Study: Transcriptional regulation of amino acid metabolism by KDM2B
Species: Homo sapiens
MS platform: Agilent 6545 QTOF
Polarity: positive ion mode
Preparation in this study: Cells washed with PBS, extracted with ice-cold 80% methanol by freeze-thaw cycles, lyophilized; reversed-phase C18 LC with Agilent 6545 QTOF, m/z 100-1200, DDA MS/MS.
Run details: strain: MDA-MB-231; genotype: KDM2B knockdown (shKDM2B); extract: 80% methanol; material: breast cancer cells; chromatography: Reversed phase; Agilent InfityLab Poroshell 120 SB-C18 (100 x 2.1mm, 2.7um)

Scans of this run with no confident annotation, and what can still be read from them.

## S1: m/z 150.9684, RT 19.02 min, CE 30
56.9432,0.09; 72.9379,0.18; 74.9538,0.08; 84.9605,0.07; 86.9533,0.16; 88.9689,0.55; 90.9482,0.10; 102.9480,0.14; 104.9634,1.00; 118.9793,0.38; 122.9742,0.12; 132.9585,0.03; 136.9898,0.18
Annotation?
Reads as inorganic or metal-containing ion.

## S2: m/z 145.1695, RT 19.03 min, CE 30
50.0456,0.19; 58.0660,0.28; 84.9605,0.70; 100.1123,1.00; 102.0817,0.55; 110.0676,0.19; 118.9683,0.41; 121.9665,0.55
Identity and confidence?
C8H21N2+; most likely C8H20N2 as [M+H]+. No structure assigned. Much of the strong signal is not assigned to this ion.

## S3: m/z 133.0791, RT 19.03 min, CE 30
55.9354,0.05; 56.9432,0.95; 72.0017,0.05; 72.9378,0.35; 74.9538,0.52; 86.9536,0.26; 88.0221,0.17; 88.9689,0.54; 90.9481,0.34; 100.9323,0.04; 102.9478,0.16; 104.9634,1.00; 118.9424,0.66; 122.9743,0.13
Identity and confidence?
Reads as inorganic or metal-containing ion. The spectrum may be mixed.

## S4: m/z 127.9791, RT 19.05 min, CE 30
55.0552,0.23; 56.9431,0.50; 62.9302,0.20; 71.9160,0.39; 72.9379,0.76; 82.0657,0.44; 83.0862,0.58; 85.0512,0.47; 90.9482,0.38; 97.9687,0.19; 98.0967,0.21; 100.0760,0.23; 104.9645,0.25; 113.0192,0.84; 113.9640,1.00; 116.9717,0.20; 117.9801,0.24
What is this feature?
Reads as inorganic or metal-containing ion.

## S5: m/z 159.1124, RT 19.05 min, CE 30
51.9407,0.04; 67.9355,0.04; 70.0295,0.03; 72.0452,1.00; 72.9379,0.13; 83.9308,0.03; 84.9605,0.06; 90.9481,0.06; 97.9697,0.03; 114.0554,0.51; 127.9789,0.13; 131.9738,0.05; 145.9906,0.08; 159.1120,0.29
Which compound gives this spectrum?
[M+H]+ of C7H14N2O2; best candidate, uncertain: N,N-dimethylmorpholine-4-carboxamide, CN(C)C(=O)N1CCOCC1.
Assigned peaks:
72.0452 = C3H6NO+
114.0554 = C5H8NO2+
159.1120 = C7H15N2O2+ (precursor)
Candidates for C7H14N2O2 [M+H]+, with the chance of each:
N,N-dimethylmorpholine-4-carboxamide, CN(C)C(=O)N1CCOCC1: 0.54
none of these: 0.46

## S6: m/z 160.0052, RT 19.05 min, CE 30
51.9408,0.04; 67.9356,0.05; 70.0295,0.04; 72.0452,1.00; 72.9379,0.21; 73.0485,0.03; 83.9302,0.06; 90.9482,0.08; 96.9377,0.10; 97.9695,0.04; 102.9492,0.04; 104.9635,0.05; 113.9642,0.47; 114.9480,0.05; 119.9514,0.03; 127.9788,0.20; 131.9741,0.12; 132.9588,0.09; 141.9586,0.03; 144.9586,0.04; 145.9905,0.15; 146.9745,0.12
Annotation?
Reads as inorganic or metal-containing ion.

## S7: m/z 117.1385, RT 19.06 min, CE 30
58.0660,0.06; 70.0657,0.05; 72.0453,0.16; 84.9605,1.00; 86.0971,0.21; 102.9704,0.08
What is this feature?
The ion is C6H17N2+. This scan alone may not settle the call. Much of the strong signal is not assigned to this ion. The spectrum may be mixed.

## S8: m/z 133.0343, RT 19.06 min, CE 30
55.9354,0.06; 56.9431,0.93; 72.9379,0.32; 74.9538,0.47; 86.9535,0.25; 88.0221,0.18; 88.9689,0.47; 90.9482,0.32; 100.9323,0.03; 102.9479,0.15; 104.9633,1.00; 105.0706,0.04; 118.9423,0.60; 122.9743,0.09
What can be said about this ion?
Reads as inorganic or metal-containing ion.

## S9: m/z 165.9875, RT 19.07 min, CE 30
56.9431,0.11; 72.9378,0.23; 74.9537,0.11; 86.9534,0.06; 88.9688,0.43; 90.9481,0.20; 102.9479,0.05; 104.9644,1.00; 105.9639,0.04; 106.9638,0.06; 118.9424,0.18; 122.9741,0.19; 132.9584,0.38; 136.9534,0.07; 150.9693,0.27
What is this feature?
Reads as inorganic or metal-containing ion.

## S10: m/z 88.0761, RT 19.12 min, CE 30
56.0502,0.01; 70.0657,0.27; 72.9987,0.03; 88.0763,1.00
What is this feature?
The ion is C4H10NO+.
Assigned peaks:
56.0502 = C3H6N+
70.0657 = C4H8N+
88.0763 = C4H10NO+ (precursor)
Candidates, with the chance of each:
Diethanolamine, OCCNCCO as [M+H-H2O]+: 0.28
1,2-dimethylaziridin-2-ol, CN1CC1(C)O as [M+H]+: 0.05
2-(1-Aziridinyl)ethanol, OCCN1CC1 as [M+H]+: 0.04
none of these: 0.63

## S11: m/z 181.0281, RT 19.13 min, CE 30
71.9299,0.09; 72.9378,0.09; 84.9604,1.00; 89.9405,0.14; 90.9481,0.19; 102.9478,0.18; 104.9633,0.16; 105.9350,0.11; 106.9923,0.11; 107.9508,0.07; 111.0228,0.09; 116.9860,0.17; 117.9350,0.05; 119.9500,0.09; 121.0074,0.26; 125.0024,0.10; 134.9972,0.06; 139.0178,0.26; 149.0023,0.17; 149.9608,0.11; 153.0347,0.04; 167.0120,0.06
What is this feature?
Reads as inorganic or metal-containing ion.

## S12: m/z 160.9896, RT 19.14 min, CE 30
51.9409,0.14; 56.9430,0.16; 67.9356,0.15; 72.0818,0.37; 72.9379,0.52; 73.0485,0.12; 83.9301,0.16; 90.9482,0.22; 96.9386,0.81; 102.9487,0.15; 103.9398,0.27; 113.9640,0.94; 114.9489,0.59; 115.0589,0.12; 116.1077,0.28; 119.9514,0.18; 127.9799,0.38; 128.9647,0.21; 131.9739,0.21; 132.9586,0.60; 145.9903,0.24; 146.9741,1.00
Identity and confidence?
Reads as inorganic or metal-containing ion.

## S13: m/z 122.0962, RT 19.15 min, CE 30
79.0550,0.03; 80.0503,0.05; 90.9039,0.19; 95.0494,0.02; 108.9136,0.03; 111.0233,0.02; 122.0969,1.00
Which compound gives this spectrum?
C8H12N+; most likely C8H11N as [M+H]+. No structure assigned.

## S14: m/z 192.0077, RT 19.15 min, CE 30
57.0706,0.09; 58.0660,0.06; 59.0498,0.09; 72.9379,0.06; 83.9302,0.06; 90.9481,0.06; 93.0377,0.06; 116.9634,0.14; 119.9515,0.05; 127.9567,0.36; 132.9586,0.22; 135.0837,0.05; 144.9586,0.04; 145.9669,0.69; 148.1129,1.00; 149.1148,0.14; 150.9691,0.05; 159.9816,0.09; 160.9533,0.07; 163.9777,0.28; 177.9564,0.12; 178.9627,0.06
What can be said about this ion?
Reads as inorganic or metal-containing ion.

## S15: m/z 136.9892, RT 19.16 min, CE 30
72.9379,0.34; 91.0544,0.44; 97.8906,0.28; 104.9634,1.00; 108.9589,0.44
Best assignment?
Reads as inorganic or metal-containing ion.
